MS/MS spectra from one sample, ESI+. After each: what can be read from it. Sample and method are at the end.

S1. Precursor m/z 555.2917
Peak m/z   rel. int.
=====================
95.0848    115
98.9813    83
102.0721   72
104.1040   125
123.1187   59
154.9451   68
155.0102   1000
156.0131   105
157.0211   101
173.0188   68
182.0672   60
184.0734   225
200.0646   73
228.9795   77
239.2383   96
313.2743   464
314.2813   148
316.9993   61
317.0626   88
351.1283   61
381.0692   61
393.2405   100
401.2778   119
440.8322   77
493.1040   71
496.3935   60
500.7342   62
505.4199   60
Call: A weak lead: LPI 16:0, C25H49O12P, [M+H-H2O]+. This ion alone may not settle the call. Retention 533 s.
Assigned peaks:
- m/z 401.2778 C22H42O4P+
- m/z 393.2405 C19H38O6P+
- m/z 317.0626 C9H18O10P+
- m/z 313.2743 C19H37O3+
- m/z 184.0734 C9H12O4+•
- m/z 155.0102 C3H8O5P+
- m/z 95.0848 C7H11+

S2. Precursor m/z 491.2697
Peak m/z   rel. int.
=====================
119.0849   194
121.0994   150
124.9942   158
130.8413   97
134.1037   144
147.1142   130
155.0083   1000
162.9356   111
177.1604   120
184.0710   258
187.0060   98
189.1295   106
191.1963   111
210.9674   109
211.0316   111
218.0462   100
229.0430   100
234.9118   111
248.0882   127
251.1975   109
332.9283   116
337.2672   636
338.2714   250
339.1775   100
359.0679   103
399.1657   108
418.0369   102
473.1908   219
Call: Fragments with one fitting formula: 119.0849 C9H11+. Retention 541 s.

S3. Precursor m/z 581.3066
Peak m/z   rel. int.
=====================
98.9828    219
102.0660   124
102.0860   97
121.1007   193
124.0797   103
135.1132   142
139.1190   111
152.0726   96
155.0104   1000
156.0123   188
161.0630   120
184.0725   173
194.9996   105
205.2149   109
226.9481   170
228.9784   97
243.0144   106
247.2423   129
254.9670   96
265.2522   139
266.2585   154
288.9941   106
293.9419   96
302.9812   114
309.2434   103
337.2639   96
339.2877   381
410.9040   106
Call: A weak lead: LPI 18:1, C27H51O12P, [M+H-H2O]+. This ion alone may not settle the call. Retention 547 s.
Assigned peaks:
- m/z 339.2877 C21H39O3+
- m/z 309.2434 C19H33O3+
- m/z 288.9941 C6H10O11P+
- m/z 265.2522 C18H33O+
- m/z 247.2423 C18H31+
- m/z 243.0144 C9H7O8+
- m/z 184.0725 C9H12O4+•
- m/z 155.0104 C3H8O5P+
- m/z 121.1007 C9H13+
- m/z 98.9828 H4O4P+

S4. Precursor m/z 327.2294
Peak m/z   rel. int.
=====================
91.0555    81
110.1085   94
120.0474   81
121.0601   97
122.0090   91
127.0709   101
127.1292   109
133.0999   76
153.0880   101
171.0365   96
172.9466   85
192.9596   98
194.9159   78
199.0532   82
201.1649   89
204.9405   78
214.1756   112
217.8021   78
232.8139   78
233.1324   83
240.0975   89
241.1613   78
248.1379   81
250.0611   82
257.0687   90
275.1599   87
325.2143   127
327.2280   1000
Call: Best ion formula, uncertain: C20H32NaO2+. Retention 560 s.

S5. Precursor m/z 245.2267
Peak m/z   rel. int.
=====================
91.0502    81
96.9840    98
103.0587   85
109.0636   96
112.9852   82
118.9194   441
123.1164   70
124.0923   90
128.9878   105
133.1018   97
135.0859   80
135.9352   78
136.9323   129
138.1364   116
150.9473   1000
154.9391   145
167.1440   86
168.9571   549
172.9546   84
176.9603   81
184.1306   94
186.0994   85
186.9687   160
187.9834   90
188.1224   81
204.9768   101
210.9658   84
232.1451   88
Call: Fragments with one fitting formula: 133.1018 C10H13+, 123.1164 C9H15+. Retention 575 s.

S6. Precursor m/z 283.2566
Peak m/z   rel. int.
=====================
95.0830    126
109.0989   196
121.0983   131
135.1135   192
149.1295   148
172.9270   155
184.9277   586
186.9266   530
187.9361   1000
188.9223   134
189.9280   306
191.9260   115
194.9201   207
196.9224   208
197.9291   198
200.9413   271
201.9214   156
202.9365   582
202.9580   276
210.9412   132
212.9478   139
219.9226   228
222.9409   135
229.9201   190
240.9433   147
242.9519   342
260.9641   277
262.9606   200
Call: Not annotated. Retention 590 s.

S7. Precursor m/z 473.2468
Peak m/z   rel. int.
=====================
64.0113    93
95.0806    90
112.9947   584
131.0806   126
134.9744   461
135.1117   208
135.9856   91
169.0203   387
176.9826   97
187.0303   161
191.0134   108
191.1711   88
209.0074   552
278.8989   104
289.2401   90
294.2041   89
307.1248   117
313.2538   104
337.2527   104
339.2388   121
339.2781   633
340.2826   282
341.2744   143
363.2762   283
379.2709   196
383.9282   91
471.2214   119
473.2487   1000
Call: Fragments with one fitting formula: 135.1117 C5H15N2O2+, 131.0806 C5H11N2O2+. Retention 594 s.

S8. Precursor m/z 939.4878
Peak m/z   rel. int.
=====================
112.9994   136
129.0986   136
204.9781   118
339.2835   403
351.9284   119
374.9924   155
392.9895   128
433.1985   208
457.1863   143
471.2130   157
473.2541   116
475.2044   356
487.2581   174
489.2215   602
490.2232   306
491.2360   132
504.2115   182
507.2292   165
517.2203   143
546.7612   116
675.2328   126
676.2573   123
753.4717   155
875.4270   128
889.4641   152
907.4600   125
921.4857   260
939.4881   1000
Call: Neutral losses: CH4O to 907.4600. Retention 618 s.

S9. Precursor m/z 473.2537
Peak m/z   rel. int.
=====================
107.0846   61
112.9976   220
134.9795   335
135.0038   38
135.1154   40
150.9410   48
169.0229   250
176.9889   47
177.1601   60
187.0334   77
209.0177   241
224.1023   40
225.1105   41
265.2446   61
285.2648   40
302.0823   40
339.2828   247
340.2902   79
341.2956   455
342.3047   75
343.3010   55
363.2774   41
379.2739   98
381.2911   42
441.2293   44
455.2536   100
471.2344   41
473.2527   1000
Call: Fragments with one fitting formula: 169.0229 C6H5N2O4+, 107.0846 C8H11+. Retention 635 s.

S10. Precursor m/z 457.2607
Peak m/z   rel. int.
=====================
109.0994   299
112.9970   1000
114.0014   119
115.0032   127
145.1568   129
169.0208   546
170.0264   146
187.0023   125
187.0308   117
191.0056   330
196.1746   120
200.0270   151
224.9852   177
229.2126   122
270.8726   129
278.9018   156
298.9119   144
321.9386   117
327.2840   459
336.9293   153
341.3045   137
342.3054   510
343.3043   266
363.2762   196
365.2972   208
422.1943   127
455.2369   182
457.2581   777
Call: Fragments with one fitting formula: 115.0032 C4H3O4+. Retention 635 s.

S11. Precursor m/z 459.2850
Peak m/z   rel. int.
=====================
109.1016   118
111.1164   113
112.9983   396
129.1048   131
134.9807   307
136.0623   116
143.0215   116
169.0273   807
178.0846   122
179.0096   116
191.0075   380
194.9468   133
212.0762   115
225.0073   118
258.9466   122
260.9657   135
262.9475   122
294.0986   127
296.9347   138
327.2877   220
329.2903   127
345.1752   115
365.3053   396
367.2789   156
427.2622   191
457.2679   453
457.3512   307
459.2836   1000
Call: Fragments with one fitting formula: 111.1164 C8H15+, 109.1016 C8H13+. Retention 648 s.

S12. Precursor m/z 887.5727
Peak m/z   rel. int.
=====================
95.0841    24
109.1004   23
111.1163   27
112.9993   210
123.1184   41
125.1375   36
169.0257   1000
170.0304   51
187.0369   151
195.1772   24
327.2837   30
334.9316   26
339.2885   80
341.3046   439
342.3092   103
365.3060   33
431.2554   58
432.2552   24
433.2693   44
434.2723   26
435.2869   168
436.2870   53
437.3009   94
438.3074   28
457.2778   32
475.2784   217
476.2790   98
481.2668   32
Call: Best ion formula, uncertain: C44H89O13P2+. This ion alone may not settle the call. Retention 648 s.
Assigned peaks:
- m/z 475.2784 C24H44O7P+
- m/z 433.2693 C22H42O6P+
- m/z 341.3046 C21H41O3+
- m/z 339.2885 C21H39O3+
- m/z 187.0369 C4H12O6P+
- m/z 169.0257 C4H10O5P+
- m/z 112.9993 CH6O4P+

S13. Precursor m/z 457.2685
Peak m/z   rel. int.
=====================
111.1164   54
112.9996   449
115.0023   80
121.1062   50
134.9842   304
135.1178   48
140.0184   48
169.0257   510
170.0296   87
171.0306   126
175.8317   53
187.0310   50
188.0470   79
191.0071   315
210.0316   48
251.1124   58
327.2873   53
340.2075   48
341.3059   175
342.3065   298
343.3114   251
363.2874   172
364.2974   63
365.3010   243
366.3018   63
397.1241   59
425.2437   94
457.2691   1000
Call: Best ion formula, uncertain: C22H43NaO6P+. This ion alone may not settle the call. Retention 656 s.
Assigned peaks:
- m/z 457.2691 C22H43NaO6P+ (precursor)
- m/z 425.2437 C21H39NaO5P+ (CH4O lost)
- m/z 365.3010 C21H42NaO3+ (CHO3P lost)
- m/z 363.2874 C21H40NaO3+ (CH3O3P lost)
- m/z 341.3059 C21H41O3+
- m/z 327.2873 C20H39O3+
- m/z 191.0071 C4H9NaO5P+
- m/z 134.9842 C3H4O4P+
- m/z 111.1164 C8H15+

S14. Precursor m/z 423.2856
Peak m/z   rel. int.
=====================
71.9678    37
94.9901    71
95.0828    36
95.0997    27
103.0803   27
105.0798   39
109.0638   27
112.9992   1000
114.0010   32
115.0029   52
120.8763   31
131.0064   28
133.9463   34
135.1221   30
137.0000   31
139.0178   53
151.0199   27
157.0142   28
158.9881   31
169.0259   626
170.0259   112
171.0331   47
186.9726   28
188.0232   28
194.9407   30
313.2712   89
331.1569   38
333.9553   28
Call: Best ion formula, uncertain: C21H44O6P+. Retention 660 s.
Assigned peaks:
- m/z 313.2712 C19H37O3+
- m/z 169.0259 C4H10O5P+
- m/z 112.9992 CH6O4P+

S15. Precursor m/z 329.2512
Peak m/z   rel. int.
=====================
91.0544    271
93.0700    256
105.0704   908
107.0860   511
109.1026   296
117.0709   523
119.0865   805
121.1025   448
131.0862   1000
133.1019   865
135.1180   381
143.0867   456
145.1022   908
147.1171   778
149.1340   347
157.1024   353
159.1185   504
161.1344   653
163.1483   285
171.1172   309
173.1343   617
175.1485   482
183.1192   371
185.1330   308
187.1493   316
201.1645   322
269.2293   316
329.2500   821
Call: Neutral losses: C2H4O2 to 269.2293. Fragments with one fitting formula: 107.0860 C8H11+, 105.0704 C8H9+, 93.0700 C7H9+, 91.0544 C7H7+. Often a marker: 91.0544 (benzyl or tropylium); isomers are possible. Retention 667 s.

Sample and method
Source: Homo sapiens
Acquired on: maXis
Preparation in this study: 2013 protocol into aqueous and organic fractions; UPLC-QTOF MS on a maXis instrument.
Method: aqueous extract, maXis
Material: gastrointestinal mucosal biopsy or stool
Data set: Human dataset
